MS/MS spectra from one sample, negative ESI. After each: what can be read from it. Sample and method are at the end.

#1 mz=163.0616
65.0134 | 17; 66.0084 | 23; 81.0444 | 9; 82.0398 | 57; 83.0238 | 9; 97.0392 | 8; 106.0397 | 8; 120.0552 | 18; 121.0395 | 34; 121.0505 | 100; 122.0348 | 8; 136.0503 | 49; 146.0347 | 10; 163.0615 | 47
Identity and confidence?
Mass differences fit HCN to 136.0503, C2H2O to 121.0505, HNCO to 120.0552. Low-mass fragments fit 121.0505 C4H9O4-. Formula: undetermined. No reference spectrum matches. RT 7.1 min.

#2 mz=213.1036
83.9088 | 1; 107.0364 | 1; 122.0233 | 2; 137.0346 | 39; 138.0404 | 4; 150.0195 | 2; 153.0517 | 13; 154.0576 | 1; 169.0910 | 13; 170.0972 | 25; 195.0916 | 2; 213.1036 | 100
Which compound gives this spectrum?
Mass differences fit HNCO to 170.0972. Low-mass fragments fit 170.0972 C12H12N-. Formula: undetermined. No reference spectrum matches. RT 7.1 min.

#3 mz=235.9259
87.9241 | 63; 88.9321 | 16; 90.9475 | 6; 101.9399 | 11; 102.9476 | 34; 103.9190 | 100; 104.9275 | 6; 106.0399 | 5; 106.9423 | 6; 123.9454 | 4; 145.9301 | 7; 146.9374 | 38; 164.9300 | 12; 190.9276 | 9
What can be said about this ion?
Likely inorganic or metal-containing ion. RT 7.2 min.

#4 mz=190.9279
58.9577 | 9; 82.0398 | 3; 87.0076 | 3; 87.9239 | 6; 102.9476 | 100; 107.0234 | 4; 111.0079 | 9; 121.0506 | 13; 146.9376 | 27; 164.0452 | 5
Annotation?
Likely inorganic or metal-containing ion. RT 7.4 min.

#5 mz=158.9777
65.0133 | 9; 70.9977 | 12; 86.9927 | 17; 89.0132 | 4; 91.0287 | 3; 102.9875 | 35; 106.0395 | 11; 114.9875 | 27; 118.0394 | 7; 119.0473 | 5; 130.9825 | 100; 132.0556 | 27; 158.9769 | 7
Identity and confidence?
Likely magnesium adduct ion: MgC2N4O2Na-. RT 7.5 min.

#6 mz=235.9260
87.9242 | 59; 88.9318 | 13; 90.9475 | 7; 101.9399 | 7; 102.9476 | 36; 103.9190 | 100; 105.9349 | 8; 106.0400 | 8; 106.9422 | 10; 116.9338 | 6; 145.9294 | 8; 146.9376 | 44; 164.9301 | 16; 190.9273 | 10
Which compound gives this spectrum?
Likely inorganic or metal-containing ion. RT 7.9 min.

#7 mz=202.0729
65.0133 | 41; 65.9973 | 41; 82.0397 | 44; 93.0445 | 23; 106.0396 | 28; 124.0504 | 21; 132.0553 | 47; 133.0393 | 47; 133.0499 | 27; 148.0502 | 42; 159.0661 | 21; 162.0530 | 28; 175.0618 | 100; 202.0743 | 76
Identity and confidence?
Mass differences fit HCN to 175.0618, HNCO to 159.0661. Low-mass fragments fit 159.0661 C7H11O4-, 133.0499 C5H9O4-. Formula: undetermined. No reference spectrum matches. RT 8.2 min.

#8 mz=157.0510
65.0133 | 32 <C3HN2- (C5H4N2 lost)>; 77.0300 | 4; 89.0133 | 17; 91.0288 | 16; 109.8699 | 3; 115.0291 | 36; 116.0239 | 10; 130.0399 | 100 <C7H4N3- (HCN lost)>; 157.0510 | 75 <C8H5N4- (precursor)>
Best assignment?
C8H5N4-; most likely C8H6N4 as [M-H]-. No structure assigned. RT 8.2 min.

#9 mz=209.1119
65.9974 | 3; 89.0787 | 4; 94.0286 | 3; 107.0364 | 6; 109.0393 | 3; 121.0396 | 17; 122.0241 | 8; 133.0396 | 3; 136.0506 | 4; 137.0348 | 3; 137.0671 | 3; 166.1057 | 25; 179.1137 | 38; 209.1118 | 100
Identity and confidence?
Mass differences fit HNCO to 166.1057. Formula: undetermined. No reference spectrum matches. RT 8.2 min.

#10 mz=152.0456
66.0337 | 19 <C4H4N- (C2H2N2O2 lost)>; 67.0290 | 49 <C3H3N2- (C3H3NO2 lost)>; 81.0447 | 58 <C4H5N2- (C2HNO2 lost)>; 82.0399 | 38 <C3H4N3- (C3H2O2 lost)>; 95.0241 | 22 <C4H3N2O- (C2H3NO lost)>; 109.0396 | 64 <C5H5N2O- (HNCO lost)>; 110.0236 | 41 <C5H4NO2- (CH2N2 lost)>; 110.0347 | 43 <C4H4N3O- (C2H2O lost)>; 110.0711 | 21; 111.0186 | 23 <C4H3N2O2- (C2H3N lost)>; 124.0506 | 26 <C5H6N3O- (CO lost)>; 125.0347 | 58 <C5H5N2O2- (HCN lost)>; 134.0351 | 35 <C6H4N3O- (H2O lost)>; 152.0451 | 100 <C6H6N3O2- (precursor)>
Best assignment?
Tentative composition C6H6N3O2-. RT 8.2 min.

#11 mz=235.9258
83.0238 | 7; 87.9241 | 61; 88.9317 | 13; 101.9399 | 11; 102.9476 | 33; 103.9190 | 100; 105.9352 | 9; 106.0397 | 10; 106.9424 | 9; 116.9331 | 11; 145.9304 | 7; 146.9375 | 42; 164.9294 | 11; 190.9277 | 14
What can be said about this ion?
Likely inorganic or metal-containing ion. RT 8.2 min.

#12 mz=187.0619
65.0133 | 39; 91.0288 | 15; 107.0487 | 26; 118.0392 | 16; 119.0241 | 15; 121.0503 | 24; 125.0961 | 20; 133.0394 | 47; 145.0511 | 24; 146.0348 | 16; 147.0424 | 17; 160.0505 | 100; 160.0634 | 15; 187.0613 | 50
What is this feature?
Mass differences fit HCN to 160.0505, C2H2O to 145.0511. Low-mass fragments fit 145.0511 C7H5N4-, 121.0503 C4H9O4-. Formula: undetermined. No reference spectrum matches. RT 8.3 min.

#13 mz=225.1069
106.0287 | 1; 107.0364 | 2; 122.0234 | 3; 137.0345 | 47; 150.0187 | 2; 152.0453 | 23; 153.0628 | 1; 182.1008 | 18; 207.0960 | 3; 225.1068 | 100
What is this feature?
Mass differences fit HNCO to 182.1008. Formula: undetermined. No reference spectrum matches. RT 8.3 min.

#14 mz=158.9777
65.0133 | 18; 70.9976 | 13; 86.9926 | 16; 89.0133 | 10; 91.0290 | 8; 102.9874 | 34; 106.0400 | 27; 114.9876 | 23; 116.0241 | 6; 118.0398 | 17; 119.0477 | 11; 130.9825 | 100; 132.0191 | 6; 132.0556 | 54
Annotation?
Likely magnesium adduct ion: MgC2N4O2Na-. The spectrum may be mixed. RT 8.3 min.

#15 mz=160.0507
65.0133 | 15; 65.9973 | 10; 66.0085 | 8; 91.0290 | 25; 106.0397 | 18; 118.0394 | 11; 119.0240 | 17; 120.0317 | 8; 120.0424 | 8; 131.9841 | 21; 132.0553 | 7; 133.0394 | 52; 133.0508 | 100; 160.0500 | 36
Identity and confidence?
Mass differences fit HCN to 133.0394. Formula: undetermined. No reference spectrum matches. The spectrum may be mixed. RT 8.3 min.

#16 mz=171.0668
56.9108 | 4; 64.0835 | 5; 65.0133 | 42; 79.0289 | 5; 89.0133 | 18; 89.9041 | 4; 103.0281 | 4; 105.0445 | 22 <C6H5N2- (C3H2N2 lost)>; 117.0446 | 7 <C7H5N2- (C2H2N2 lost)>; 129.0444 | 19 <C8H5N2- (CH2N2 lost)>; 130.0401 | 15 <C7H4N3- (C2H3N lost)>; 144.0193 | 10; 144.0558 | 76 <C8H6N3- (HCN lost)>; 171.0668 | 100 <C9H7N4- (precursor)>
What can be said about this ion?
Tentative composition C9H7N4-. This ion alone may not settle the call. RT 8.5 min.

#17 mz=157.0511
65.0133 | 26 <C3HN2- (C5H4N2 lost)>; 88.0182 | 3; 89.0133 | 14; 91.0288 | 15; 106.0401 | 4; 115.0290 | 42; 116.0241 | 9; 130.0399 | 100 <C7H4N3- (HCN lost)>; 157.0508 | 76 <C8H5N4- (precursor)>
Best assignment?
C8H5N4-; most likely C8H6N4 as [M-H]-. No structure assigned. RT 8.6 min.

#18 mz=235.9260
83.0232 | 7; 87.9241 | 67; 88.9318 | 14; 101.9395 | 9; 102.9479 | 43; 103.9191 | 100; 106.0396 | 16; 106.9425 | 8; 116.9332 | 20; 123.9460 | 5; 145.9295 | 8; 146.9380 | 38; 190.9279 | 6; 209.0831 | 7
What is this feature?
Likely inorganic or metal-containing ion. RT 8.6 min.

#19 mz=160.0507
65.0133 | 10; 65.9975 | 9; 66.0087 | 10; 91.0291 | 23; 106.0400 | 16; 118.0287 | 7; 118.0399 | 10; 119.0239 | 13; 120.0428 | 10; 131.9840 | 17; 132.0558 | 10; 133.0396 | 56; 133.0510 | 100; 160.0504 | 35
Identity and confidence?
Mass differences fit HCN to 133.0396. Low-mass fragments fit 132.0558 C7H6N3-. Formula: undetermined. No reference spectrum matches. The spectrum may be mixed. RT 8.7 min.

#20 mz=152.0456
67.0290 | 83 <C3H3N2- (C3H3NO2 lost)>; 68.0129 | 42; 81.0448 | 75 <C4H5N2- (C2HNO2 lost)>; 82.0397 | 58; 95.0238 | 44 <C4H3N2O- (C2H3NO lost)>; 109.0396 | 90 <C5H5N2O- (HNCO lost)>; 110.0235 | 58 <C5H4NO2- (CH2N2 lost)>; 110.0347 | 64 <C4H4N3O- (C2H2O lost)>; 110.0716 | 30; 111.0185 | 28; 124.0502 | 44 <C5H6N3O- (CO lost)>; 125.0346 | 96 <C5H5N2O2- (HCN lost)>; 134.0346 | 55 <C6H4N3O- (H2O lost)>; 152.0454 | 100 <C6H6N3O2- (precursor)>
What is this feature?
Tentative composition C6H6N3O2-. RT 8.7 min.

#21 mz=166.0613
67.0292 | 30 <C3H3N2- (C4H5NO2 lost)>; 81.0447 | 58 <C4H5N2- (C3H3NO2 lost)>; 82.0398 | 73 <C3H4N3- (C4H4O2 lost)>; 83.0239 | 30 <C3H3N2O- (C4H5NO lost)>; 97.0393 | 73; 98.0234 | 58; 109.0394 | 82 <C5H5N2O- (C2H3NO lost)>; 123.0560 | 37 <C6H7N2O- (HNCO lost)>; 123.0663 | 62; 124.0504 | 100 <C5H6N3O- (C2H2O lost)>; 125.0347 | 36 <C5H5N2O2- (C2H3N lost)>; 138.9278 | 44; 139.0504 | 82 <C6H7N2O2- (HCN lost)>; 166.0608 | 88 <C7H8N3O2- (precursor)>
What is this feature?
Tentative composition C7H8N3O2-. This scan alone may not settle the call. RT 8.8 min.

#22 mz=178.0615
65.9974 | 42 <C3NO->; 82.0399 | 98 <C3H4N3- (C5H4O2 lost)>; 83.0240 | 42 <C3H3N2O- (C5H5NO lost)>; 97.0400 | 48 <C4H5N2O- (C4H3NO lost)>; 105.0447 | 42 <C6H5N2- (C2H3NO2 lost)>; 109.0394 | 100 <C5H5N2O- (C3H3NO lost)>; 110.0349 | 48 <C4H4N3O- (C4H4O lost)>; 121.0393 | 41 <C6H5N2O- (C2H3NO lost)>; 136.0504 | 62 <C6H6N3O- (C2H2O lost)>; 137.0344 | 56 <C6H5N2O2- (C2H3N lost)>; 151.0499 | 92 <C7H7N2O2- (HCN lost)>; 151.0621 | 93; 160.0506 | 54 <C8H6N3O- (H2O lost)>; 178.0613 | 75 <C8H8N3O2- (precursor)>
What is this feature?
C8H8N3O2-; most likely C8H9N3O2 as [M-H]-. No structure assigned. This scan alone may not settle the call. RT 8.8 min.
Ranked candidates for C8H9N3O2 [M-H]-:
- Acetylisoniazid, CC(=O)NNC(=O)c1ccncc1 0.17
- Cn1c(C=O)cc2c1NCC(=O)N2 0.04
- not listed 0.79

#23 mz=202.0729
65.0133 | 29 <C3HN2->; 82.0400 | 42 <C3H4N3->; 106.0398 | 40 <C5H4N3- (C4H4N2O lost)>; 119.0240 | 19; 132.0553 | 39 <C7H6N3- (C2H2N2O lost)>; 133.0396 | 36 <C7H5N2O- (C2H3N3 lost)>; 133.0510 | 26 <C6H5N4- (C3H3NO lost)>; 134.0348 | 25 <C6H4N3O- (C3H4N2 lost)>; 148.0507 | 32 <C7H6N3O- (C2H2N2 lost)>; 159.0665 | 16 <C8H7N4- (HNCO lost)>; 160.0500 | 19; 162.0536 | 20 <C7H6N4O-•>; 175.0617 | 100 <C8H7N4O- (HCN lost)>; 202.0742 | 39 <C9H8N5O- (precursor)>
What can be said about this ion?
Tentative composition C9H8N5O-. RT 8.9 min.

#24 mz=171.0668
65.0132 | 37; 89.0132 | 11; 105.0448 | 18 <C6H5N2- (C3H2N2 lost)>; 106.0397 | 5 <C5H4N3- (C4H3N lost)>; 116.0241 | 5; 117.0446 | 8 <C7H5N2- (C2H2N2 lost)>; 129.0336 | 4; 129.0443 | 20; 130.0301 | 5; 130.0401 | 20 <C7H4N3- (C2H3N lost)>; 144.0190 | 8; 144.0300 | 4; 144.0555 | 70 <C8H6N3- (HCN lost)>; 171.0669 | 100 <C9H7N4- (precursor)>
Which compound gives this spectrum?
Tentative composition C9H7N4-. The call may need more than this one scan. RT 8.9 min.
Ranked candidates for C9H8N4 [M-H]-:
- 2-(2-phenylhydrazinyl)propanedinitrile, N#CC(C#N)NNc1ccccc1 0.11
- CC(CC(C#N)C#N)C(C#N)C#N (in silico) 0.04
- 2-ethylpropane-1,1,3,3-tetracarbonitrile, CCC(C(C#N)C#N)C(C#N)C#N 0.03
- not listed 0.82

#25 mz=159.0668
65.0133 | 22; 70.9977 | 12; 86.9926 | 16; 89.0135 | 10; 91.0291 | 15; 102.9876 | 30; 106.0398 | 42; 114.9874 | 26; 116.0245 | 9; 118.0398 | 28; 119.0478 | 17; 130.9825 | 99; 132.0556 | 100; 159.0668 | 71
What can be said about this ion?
Ion formula C8H7N4-; adduct and structure open. Possibly formed in the source. The spectrum may be mixed. RT 8.9 min.

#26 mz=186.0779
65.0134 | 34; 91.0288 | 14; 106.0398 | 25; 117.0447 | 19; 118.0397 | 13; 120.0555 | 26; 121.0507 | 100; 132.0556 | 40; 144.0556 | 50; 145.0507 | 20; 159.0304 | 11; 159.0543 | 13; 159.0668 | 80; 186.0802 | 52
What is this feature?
Mass differences fit HCN to 159.0668. Low-mass fragments fit 159.0668 C8H7N4-. Formula: undetermined. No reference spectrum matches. RT 8.9 min.

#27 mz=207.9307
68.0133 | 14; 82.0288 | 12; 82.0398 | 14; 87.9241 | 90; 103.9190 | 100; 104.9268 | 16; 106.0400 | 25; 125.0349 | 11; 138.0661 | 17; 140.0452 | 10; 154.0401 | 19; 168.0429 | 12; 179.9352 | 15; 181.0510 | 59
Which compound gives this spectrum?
Likely inorganic or metal-containing ion. This scan alone may not settle the call. RT 8.9 min.

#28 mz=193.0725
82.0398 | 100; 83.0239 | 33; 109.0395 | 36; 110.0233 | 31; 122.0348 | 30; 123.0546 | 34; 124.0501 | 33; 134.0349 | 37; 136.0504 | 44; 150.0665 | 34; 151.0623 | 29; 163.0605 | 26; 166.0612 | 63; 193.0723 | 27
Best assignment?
Mass differences fit HCN to 166.0612, CH2O to 163.0605, C2H2O to 151.0623, HNCO to 150.0665. Low-mass fragments fit 166.0612 C7H8N3O2-, 163.0605 C6H11O5-, 151.0623 C6H7N4O-. Formula: undetermined. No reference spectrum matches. RT 9.0 min.

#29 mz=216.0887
81.0443 | 26; 82.0399 | 52 <C3H4N3->; 91.0291 | 24 <C5H3N2->; 106.0397 | 53 <C5H4N3->; 132.0559 | 26 <C7H6N3- (C3H4N2O lost)>; 146.0715 | 37 <C8H8N3- (C2H2N2O lost)>; 147.0553 | 24 <C8H7N2O- (C2H3N3 lost)>; 147.0668 | 37 <C7H7N4- (C3H3NO lost)>; 148.0508 | 35 <C7H6N3O- (C3H4N2 lost)>; 162.0665 | 47 <C8H8N3O- (C2H2N2 lost)>; 174.0662 | 23 <C9H8N3O- (CH2N2 lost)>; 175.0619 | 32 <C8H7N4O- (C2H3N lost)>; 189.0772 | 100 <C9H9N4O- (HCN lost)>; 216.0892 | 93 <C10H10N5O- (precursor)>
What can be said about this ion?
Tentative composition C10H10N5O-. RT 9.0 min.

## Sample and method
Organism or sample type: Homo sapiens
Acquired on: Thermo Q Exactive HF hybrid Orbitrap
Method: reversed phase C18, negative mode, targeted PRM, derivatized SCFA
Material: stool
Time: mid-childhood
Clinical group: no peanut allergy
This injection: treatment: control_mid-childhood; chromatography: Reversed phase; Acquity BEH C18 (150 x 2mm, 1.7um)
Study: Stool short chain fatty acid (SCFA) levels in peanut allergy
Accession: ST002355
